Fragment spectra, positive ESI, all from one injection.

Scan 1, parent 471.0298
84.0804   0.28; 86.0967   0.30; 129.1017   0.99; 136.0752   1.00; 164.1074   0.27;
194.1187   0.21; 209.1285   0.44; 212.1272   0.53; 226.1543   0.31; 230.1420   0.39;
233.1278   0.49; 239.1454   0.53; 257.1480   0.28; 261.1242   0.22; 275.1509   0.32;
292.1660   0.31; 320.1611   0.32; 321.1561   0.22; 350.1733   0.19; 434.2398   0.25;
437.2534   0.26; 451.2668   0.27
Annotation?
Fragments with one fitting formula: 136.0752 C8H10NO+, 86.0967 C5H12N+, 84.0804 C5H10N+. Eluted at 3.9 min.

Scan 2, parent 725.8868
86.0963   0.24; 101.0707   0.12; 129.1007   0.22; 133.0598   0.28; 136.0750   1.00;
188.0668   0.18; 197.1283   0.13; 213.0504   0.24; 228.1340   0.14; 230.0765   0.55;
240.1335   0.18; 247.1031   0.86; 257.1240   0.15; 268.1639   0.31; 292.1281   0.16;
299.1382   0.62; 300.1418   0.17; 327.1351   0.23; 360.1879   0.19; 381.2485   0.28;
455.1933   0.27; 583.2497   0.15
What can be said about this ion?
Fragments with one fitting formula: 101.0707 C4H9N2O+, 86.0963 C5H12N+. Eluted at 3.6 min.

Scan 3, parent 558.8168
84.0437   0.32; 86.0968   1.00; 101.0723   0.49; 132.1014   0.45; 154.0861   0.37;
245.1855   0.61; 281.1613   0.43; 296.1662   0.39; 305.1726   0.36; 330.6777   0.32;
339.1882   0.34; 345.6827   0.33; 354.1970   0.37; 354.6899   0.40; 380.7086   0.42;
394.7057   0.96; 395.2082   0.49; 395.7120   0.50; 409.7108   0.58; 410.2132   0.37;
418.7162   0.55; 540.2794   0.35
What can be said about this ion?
Fragments with one fitting formula: 154.0861 C8H12NO2+, 132.1014 C6H14NO2+, 86.0968 C5H12N+, 84.0437 C4H6NO+. Eluted at 3.7 min.

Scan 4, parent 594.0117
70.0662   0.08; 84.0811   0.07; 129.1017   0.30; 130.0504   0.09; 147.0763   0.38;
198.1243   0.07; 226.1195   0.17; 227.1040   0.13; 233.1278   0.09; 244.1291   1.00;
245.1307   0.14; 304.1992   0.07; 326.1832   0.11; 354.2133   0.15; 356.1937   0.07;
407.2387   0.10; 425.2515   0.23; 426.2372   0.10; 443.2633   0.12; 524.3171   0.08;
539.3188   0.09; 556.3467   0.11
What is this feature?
Fragments with one fitting formula: 147.0763 C5H11N2O3+, 129.1017 C6H13N2O+, 84.0811 C5H10N+. Eluted at 3.6 min.

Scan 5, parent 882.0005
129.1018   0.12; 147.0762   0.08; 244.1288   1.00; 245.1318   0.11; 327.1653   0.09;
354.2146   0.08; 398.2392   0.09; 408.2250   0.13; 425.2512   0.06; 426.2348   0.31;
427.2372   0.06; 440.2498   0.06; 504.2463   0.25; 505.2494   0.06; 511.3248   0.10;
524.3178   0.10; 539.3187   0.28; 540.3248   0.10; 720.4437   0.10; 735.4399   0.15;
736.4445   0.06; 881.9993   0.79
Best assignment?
Fragments with one fitting formula: 147.0762 C5H11N2O3+, 129.1018 C6H13N2O+. Eluted at 3.8 min.

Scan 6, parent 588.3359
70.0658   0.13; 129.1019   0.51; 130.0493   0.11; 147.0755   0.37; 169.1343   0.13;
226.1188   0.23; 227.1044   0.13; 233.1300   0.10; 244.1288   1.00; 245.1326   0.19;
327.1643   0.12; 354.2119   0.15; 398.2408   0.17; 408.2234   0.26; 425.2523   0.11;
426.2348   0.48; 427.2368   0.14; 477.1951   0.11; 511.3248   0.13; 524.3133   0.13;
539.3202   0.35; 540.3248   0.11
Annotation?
Fragments with one fitting formula: 147.0755 C5H11N2O3+, 130.0493 C5H8NO3+, 129.1019 C6H13N2O+. Eluted at 3.8 min.

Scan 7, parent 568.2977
70.0666   0.19; 129.1033   0.14; 169.1335   1.00 <C9H17N2O+>; 170.1366   0.15; 195.0786   0.07;
197.1286   0.39 <C10H17N2O2+>; 198.1274   0.06 <C14H16N+>; 213.0871   0.14 <C9H13N2O4+>; 215.1386   0.07 <C10H19N2O3+>; 226.1183   0.15 <C10H16N3O3+>;
230.1137   0.46 <C9H16N3O4+>; 231.1718   0.09; 241.0821   0.11 <C10H13N2O5+>; 255.0975   0.09 <C11H15N2O5+>; 328.2233   0.37;
329.2258   0.07; 338.1354   0.32; 339.2046   0.11; 409.2110   0.07 <C24H29N2O4+>; 437.2023   0.08 <C20H29N4O7+>;
468.2458   0.16; 565.2253   0.06
Which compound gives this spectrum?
Likely formula C26H41N5O9 ([M+H]+, ion C26H42N5O9+). A better scan would help confirm this. Eluted at 3.9 min.

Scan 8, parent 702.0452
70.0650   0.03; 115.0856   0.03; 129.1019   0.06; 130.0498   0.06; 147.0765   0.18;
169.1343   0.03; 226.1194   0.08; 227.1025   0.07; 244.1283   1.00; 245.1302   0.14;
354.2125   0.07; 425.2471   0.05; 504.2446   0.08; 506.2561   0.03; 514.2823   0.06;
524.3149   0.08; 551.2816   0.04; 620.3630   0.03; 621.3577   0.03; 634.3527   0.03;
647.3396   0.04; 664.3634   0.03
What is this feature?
Fragments with one fitting formula: 130.0498 C5H8NO3+, 129.1019 C6H13N2O+. Eluted at 3.6 min.

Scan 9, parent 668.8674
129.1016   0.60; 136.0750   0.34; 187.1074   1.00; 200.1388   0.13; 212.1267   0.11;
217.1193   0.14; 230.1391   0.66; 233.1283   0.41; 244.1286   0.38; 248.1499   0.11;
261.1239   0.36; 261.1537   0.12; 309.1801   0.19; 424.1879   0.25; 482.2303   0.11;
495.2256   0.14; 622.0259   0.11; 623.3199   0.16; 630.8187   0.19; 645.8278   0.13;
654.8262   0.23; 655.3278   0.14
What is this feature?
Unknown. Eluted at 3.7 min.

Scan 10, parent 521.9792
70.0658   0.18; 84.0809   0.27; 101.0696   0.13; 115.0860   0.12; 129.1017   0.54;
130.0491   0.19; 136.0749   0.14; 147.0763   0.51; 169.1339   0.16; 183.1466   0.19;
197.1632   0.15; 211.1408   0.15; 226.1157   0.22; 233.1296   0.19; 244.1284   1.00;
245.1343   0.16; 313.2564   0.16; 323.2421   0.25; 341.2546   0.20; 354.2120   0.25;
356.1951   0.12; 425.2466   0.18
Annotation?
Fragments with one fitting formula: 169.1339 C9H17N2O+, 147.0763 C5H11N2O3+, 130.0491 C5H8NO3+, 115.0860 C5H11N2O+, 84.0809 C5H10N+. Eluted at 3.6 min.

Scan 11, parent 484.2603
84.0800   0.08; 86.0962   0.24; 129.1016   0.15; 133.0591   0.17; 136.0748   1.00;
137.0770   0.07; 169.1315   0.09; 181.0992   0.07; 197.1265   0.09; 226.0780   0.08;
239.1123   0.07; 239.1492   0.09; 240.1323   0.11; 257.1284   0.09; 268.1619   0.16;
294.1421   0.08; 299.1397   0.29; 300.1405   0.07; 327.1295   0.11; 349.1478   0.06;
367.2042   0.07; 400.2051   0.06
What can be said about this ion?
Fragments with one fitting formula: 86.0962 C5H12N+, 84.0800 C5H10N+. Eluted at 3.6 min.

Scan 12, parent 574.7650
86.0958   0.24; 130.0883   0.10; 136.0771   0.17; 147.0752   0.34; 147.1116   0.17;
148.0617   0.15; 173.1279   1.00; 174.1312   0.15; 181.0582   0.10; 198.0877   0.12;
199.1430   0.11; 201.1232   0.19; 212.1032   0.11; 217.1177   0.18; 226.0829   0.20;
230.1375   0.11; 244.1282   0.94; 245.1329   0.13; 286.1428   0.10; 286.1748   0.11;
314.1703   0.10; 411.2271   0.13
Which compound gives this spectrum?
Fragments with one fitting formula: 173.1279 C8H17N2O2+, 86.0958 C5H12N+. Eluted at 3.5 min.

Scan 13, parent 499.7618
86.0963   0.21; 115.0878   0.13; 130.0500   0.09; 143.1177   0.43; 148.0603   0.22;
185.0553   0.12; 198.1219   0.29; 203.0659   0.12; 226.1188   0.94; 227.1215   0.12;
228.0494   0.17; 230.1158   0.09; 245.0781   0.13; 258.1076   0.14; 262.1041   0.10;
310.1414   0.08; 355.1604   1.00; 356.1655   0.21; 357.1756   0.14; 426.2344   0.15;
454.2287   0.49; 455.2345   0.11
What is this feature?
Fragments with one fitting formula: 143.1177 C7H15N2O+, 130.0500 C5H8NO3+, 86.0963 C5H12N+. Eluted at 3.8 min.

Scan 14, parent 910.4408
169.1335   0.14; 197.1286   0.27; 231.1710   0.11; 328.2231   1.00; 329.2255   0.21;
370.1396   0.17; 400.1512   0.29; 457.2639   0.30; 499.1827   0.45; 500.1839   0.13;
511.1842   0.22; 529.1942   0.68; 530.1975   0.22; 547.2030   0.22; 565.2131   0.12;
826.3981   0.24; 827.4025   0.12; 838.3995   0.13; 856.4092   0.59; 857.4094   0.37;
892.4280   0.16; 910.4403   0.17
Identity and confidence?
Losses from the precursor: H2O to 892.4280, 3 H2O to 856.4092. Fragments with one fitting formula: 169.1335 C9H17N2O+. Eluted at 3.7 min.

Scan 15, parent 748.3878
136.0756   0.46 <C8H10NO+>; 169.1331   0.37 <C9H17N2O+>; 181.0971   0.30 <C9H13N2O2+>; 197.1286   0.44 <C10H17N2O2+>; 209.0939   0.07;
227.1016   0.06 <C10H15N2O4+>; 231.1707   0.20 <C11H23N2O3+>; 258.1066   0.07; 264.1342   0.06 <C13H18N3O3+>; 275.1030   0.10;
280.1643   0.08 <C14H22N3O3+>; 292.1288   0.51; 293.1318   0.08; 328.2234   1.00; 329.2266   0.19;
421.1728   0.33; 422.1761   0.09; 439.2573   0.06 <C26H35N2O4+>; 457.2658   0.22; 458.2699   0.06;
617.2903   0.06 <C29H41N6O9+>; 748.3882   0.17 <C35H54N7O11+ precursor>
Best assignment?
Tentatively CC(C)CC(NC(=O)C(NC(=O)C1CCCN1C(=O)C(CCC(=O)O)NC(=O)C(CCC(N)=O)NC(=O)C(N)Cc1ccc(O)cc1)C(C)C)C(=O)O or a related isomer (C35H53N7O11, [M+H]+). Class: Carboxylic acids and derivatives. Eluted at 3.8 min.
Candidates for C35H53N7O11 [M+H]+, with the chance of each: CC(C)CC(NC(=O)C(NC(=O)C1CCCN1C(=O)C(CCC(=O)O)NC(=O)C(CCC(N)=O)NC(=O)C(N)Cc1ccc(O)cc1)C(C)C)C(=O)O 0.52; not listed 0.48

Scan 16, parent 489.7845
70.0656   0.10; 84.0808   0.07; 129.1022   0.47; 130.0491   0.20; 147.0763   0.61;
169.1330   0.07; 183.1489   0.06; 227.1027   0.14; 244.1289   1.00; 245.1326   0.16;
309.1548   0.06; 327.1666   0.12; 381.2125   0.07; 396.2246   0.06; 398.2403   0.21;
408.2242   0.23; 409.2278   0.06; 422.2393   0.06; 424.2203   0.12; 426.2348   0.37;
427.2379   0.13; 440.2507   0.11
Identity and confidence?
Fragments with one fitting formula: 147.0763 C5H11N2O3+, 130.0491 C5H8NO3+, 129.1022 C6H13N2O+, 84.0808 C5H10N+, 70.0656 C4H8N+. Eluted at 3.7 min.

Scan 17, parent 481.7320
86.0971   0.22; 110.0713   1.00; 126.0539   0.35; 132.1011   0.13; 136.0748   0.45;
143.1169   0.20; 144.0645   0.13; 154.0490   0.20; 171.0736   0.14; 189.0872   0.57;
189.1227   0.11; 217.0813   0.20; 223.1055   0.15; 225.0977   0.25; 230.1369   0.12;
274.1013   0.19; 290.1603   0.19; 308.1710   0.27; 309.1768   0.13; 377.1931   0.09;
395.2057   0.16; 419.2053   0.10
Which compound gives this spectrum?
Fragments with one fitting formula: 144.0645 C6H10NO3+. Eluted at 3.6 min.

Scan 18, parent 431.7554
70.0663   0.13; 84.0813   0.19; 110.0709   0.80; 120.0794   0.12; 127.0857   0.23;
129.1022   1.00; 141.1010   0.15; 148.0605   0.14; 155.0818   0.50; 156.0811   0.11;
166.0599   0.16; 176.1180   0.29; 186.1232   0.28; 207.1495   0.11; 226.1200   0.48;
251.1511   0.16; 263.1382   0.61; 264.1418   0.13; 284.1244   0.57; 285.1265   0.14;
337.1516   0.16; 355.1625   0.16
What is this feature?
Fragments with one fitting formula: 156.0811 C11H10N+, 129.1022 C6H13N2O+, 110.0709 C5H8N3+, 84.0813 C5H10N+. Eluted at 3.6 min.

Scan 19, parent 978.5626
129.1008   0.03; 244.1286   0.33 <C10H18N3O4+>; 245.1314   0.05; 327.1654   0.02; 408.2227   0.04;
426.2339   0.11; 440.2517   0.23; 441.2526   0.06; 511.3236   0.05; 512.3252   0.03;
523.2891   0.05; 539.3187   0.16; 540.3197   0.04; 553.3331   0.04; 593.3676   0.02;
622.3574   0.04; 636.3724   0.04; 707.4417   0.05; 735.4410   0.28; 736.4407   0.09;
737.4515   0.03; 978.5613   1.00 <C45H76N11O13+ precursor>
Annotation?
Best ion formula, uncertain: C45H76N11O13+. Eluted at 3.8 min.

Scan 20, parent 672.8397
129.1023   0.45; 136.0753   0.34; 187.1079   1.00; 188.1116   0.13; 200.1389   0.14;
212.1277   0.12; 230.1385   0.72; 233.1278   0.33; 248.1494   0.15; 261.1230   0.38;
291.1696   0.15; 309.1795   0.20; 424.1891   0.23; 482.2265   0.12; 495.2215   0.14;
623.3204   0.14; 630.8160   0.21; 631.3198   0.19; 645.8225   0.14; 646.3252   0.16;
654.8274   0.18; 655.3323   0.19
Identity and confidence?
Losses from the precursor: H2O to 654.8274. Fragments with one fitting formula: 136.0753 C8H10NO+, 129.1023 C6H13N2O+. Eluted at 3.7 min.

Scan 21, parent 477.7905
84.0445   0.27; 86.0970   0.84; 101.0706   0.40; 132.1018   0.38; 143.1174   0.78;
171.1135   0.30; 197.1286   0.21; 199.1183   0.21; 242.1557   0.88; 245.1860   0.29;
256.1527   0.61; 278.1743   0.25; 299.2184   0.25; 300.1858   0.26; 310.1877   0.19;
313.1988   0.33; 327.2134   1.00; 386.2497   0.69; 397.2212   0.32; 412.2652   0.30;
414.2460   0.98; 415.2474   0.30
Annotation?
Fragments with one fitting formula: 143.1174 C7H15N2O+, 132.1018 C6H14NO2+, 101.0706 C4H9N2O+, 86.0970 C5H12N+, 84.0445 C4H6NO+. Eluted at 3.7 min.

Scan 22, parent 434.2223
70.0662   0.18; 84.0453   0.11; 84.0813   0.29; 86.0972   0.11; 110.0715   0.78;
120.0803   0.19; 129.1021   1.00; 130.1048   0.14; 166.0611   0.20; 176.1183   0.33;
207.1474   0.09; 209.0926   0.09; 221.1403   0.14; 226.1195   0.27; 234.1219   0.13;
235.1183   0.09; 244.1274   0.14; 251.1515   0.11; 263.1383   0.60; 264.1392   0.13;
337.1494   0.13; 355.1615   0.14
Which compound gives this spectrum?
Fragments with one fitting formula: 129.1021 C6H13N2O+, 120.0803 C8H10N+, 84.0813 C5H10N+. Eluted at 3.6 min.

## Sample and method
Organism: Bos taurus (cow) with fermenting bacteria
Mass spectrometer: maXis
Study design: Metabolite profiling of commercial and homemade yogurts, milk with yogurt culture, and organic milk from a food metabolomics class project. Samples differ by product type and brand, with a few runs of solvent blanks and standards.
Method: C18 reverse phase, positive ESI, maXis Impact
Material: yogurt
Extract: ethanol-water (19:1)
Brand: Kroger
Project: Sytem wide MS class 2018 Food group 4 milk yogurt
